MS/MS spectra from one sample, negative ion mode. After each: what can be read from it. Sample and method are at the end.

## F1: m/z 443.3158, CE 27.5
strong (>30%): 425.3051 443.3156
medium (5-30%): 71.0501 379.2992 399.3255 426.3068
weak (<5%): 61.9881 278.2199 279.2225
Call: Neutral losses: H2O to 425.3051, CO2 to 399.3255. Low-mass fragments fit 71.0501 C4H7O-.

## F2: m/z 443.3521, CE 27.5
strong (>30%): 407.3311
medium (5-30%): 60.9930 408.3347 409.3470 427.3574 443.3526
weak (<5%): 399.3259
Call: Ion C29H47O3-, likely [M-H]- of C29H48O3; structure open.

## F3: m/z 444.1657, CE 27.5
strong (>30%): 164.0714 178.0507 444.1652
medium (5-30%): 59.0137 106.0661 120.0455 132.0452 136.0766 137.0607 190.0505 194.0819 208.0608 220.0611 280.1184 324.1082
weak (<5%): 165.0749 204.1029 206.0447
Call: Low-mass fragments fit 106.0661 C7H8N-, 59.0137 C2H3O2-.

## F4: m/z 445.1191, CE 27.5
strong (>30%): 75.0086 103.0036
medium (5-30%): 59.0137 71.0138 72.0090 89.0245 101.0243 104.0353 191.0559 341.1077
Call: Ranked ion formulas (unconfirmed): C20H21N4O6S-, score 0.55. If right, neutral C20H22N4O6S, [M-H]-. Under C20H21N4O6S-: peaks explained: 191.0559 C7H11O6-, 104.0353 C3H6NO3-, 103.0036 C3H3O4-, 101.0243 C4H5O3-, 89.0245 C3H5O3-, 75.0086 C2H3O3-, 72.0090 C2H2NO2-, 71.0138 C3H3O2-, 59.0137 C2H3O2-.

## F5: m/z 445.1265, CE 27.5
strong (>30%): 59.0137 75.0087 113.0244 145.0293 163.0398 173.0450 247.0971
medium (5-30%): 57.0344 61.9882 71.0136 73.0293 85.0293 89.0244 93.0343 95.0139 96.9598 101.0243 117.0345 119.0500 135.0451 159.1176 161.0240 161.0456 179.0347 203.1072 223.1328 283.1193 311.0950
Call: Low-mass fragments fit 117.0345 C8H5O-, 113.0244 C5H5O3-, 101.0243 C4H5O3-, 95.0139 C5H3O2-, 93.0343 C6H5O-, 89.0244 C3H5O3-, 85.0293 C4H5O2-, 75.0087 C2H3O3-, 73.0293 C3H5O2-, 71.0136 C3H3O2-, 59.0137 C2H3O2-, 57.0344 C3H5O-.

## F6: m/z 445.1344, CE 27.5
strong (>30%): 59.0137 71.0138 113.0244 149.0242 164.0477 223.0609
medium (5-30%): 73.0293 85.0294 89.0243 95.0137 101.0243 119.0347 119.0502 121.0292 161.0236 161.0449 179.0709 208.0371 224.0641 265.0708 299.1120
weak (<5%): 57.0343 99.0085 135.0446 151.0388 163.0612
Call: Ion formula probably C19H25O12-. Confidence 0.86.
Fragment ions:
  223.0609: C11H11O5-
  179.0709: C10H11O3-
  164.0477: C9H8O3-•
  163.0612: C6H11O5-
  149.0242: C8H5O3-
  135.0446: C8H7O2-
  121.0292: C7H5O2-
  119.0502: C8H7O-
  119.0347: C4H7O4-
  113.0244: C5H5O3-
  101.0243: C4H5O3-
  99.0085: C4H3O3-
  95.0137: C5H3O2-
  89.0243: C3H5O3-
  85.0294: C4H5O2-
  73.0293: C3H5O2-
  71.0138: C3H3O2-
  59.0137: C2H3O2-
  57.0343: C3H5O-

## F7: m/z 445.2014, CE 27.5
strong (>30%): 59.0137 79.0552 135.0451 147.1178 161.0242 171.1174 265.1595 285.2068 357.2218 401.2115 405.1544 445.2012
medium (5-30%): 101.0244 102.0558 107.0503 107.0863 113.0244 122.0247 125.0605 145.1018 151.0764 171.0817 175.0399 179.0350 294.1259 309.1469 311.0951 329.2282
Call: Neutral losses: CO2 to 401.2115. Low-mass fragments fit 147.1178 C11H15-, 113.0244 C5H5O3-, 107.0503 C7H7O-, 102.0558 C4H8NO2-, 101.0244 C4H5O3-, 79.0552 C6H7-, 59.0137 C2H3O2-.

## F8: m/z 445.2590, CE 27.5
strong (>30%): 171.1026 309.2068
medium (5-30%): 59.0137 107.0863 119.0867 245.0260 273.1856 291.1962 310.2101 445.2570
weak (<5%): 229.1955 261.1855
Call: Low-mass fragments fit 119.0867 C9H11-, 59.0137 C2H3O2-.

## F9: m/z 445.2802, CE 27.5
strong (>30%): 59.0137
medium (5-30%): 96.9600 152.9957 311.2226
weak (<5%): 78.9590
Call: Ion formula probably C23H41O8-. Confidence 0.73.
Fragment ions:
  311.2226: C18H31O4-
  59.0137: C2H3O2-

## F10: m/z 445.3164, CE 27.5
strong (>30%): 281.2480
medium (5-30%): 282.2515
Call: Ion C24H45O7-, likely [M-H]- of C24H46O7; structure open.

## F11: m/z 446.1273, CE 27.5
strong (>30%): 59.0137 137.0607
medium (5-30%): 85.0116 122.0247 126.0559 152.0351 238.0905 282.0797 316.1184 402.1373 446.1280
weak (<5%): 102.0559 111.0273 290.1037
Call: Neutral losses: CO2 to 402.1373. Low-mass fragments fit 126.0559 C6H8NO2-, 59.0137 C2H3O2-.

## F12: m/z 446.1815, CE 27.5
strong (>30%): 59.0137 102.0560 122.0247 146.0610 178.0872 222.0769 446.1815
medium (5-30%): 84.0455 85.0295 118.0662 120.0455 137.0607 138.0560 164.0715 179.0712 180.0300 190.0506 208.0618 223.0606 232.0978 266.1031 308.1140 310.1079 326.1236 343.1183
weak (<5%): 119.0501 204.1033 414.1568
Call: Low-mass fragments fit 146.0610 C9H8NO-, 138.0560 C7H8NO2-, 118.0662 C8H8N-, 102.0560 C4H8NO2-, 85.0295 C4H5O2-, 84.0455 C4H6NO-, 59.0137 C2H3O2-.

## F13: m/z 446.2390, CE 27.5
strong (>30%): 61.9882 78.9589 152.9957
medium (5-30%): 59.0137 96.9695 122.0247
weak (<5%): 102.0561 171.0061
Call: Low-mass fragments fit 122.0247 C6H4NO2-, 59.0137 C2H3O2-.

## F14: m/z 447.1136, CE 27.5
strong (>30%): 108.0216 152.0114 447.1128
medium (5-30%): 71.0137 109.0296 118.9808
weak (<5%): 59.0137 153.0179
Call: Ranked ion formulas (unconfirmed): C23H19N4O4S-, score 0.56. If right, neutral C23H20N4O4S, [M-H]-. Under C23H19N4O4S-: peaks explained: 118.9808 C3H3O3S-, 109.0296 C6H5O2-, 71.0137 C3H3O2-, 59.0137 C2H3O2-.

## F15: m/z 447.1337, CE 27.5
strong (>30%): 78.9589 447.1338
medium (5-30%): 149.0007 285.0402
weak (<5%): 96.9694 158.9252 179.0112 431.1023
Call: Ion formula probably C19H29O8P2-. Confidence 0.57.
Candidates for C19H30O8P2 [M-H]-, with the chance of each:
  47% CC(C)(C)c1ccc(OP2(=O)OCC3(COP(=O)(O)OC3)CO2)c(C(C)(C)C)c1
  53% none of these
Fragment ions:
  447.1338: C19H29O8P2- precursor
  179.0112: C5H8O5P-
  149.0007: C4H6O4P-
  96.9694: H2O4P-
  78.9589: O3P-

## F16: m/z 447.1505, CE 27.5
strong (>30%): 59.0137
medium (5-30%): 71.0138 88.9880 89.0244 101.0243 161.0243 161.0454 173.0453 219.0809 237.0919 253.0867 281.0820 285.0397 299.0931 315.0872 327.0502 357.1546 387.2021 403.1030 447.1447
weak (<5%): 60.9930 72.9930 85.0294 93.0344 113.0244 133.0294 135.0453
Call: Ion formula probably C19H27O12-. Confidence 0.75.
Fragment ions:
  315.0872: C17H15O6-
  299.0931: C17H15O5-
  281.0820: C17H13O4-
  253.0867: C16H13O3-
  237.0919: C16H13O2-
  173.0453: C7H9O5-
  161.0454: C6H9O5-
  161.0243: C9H5O3-
  135.0453: C8H7O2-
  133.0294: C8H5O2-
  113.0244: C5H5O3-
  101.0243: C4H5O3-
  93.0344: C6H5O-
  89.0244: C3H5O3-
  88.9880: C2HO4-
  85.0294: C4H5O2-
  72.9930: C2HO3-
  71.0138: C3H3O2-
  60.9930: CHO3-
  59.0137: C2H3O2-

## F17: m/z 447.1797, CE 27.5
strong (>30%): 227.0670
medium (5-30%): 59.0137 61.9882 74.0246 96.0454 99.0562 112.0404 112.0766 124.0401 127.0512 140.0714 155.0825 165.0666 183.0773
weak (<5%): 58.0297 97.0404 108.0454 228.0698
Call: Low-mass fragments fit 127.0512 C5H7N2O2-, 112.0766 C6H10NO-, 112.0404 C5H6NO2-, 99.0562 C4H7N2O-, 96.0454 C5H6NO-, 74.0246 C2H4NO2-, 59.0137 C2H3O2-.

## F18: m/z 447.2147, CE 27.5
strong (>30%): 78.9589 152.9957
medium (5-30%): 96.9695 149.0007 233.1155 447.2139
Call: Likely the lipid LPA 18:3;O (C21H37O8P, [M-H]-). Confidence 0.79.
Fragment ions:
  447.2139: C21H36O8P- precursor
  152.9957: C3H6O5P-
  149.0007: C4H6O4P-
  96.9695: H2O4P-
  78.9589: O3P-

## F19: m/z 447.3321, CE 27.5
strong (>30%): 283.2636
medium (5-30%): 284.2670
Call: Ion C24H47O7-, likely [M-H]- of C24H48O7; structure open.

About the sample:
Organism listed for the study: Osmanthus fragrans
Acquired on: Q Exactive
Study: Reference metabolome of Osmanthus fragrans, several tissues, redundant spectra removed
